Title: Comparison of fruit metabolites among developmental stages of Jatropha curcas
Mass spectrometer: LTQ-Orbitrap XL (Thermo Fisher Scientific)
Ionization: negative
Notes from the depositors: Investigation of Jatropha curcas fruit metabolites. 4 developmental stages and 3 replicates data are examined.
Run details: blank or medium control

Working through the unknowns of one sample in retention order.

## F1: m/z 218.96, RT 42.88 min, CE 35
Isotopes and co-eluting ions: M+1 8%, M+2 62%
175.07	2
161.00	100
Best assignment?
The ion is C8H5Cl2O3-. This scan alone may not settle the call.

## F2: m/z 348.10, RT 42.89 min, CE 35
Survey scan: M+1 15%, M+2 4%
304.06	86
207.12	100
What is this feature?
Tentative composition C16H18N3O4S-. This scan alone may not settle the call.

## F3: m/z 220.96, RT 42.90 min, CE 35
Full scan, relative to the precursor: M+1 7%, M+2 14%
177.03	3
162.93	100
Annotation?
The ion is C8H5Cl2O3-. What was isolated is the M+2 isotope of that ion.

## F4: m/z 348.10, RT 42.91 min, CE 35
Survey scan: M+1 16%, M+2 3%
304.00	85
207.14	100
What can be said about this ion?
Tentative composition C16H18N3O4S-. This scan alone may not settle the call.

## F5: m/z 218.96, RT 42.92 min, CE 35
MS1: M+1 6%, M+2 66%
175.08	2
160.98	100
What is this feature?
Tentative composition C8H5Cl2O3-.

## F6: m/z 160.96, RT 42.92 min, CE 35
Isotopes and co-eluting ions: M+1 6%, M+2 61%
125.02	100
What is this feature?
Tentative composition C6H3Cl2O-. May be an in-source fragment.

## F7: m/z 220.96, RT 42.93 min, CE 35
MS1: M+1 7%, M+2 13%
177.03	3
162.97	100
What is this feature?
Tentative composition C8H5Cl2O3-. What was isolated is the M+2 isotope of that ion.

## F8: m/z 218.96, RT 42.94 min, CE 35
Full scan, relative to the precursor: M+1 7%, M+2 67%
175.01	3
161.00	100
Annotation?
Tentative composition C8H5Cl2O3-.
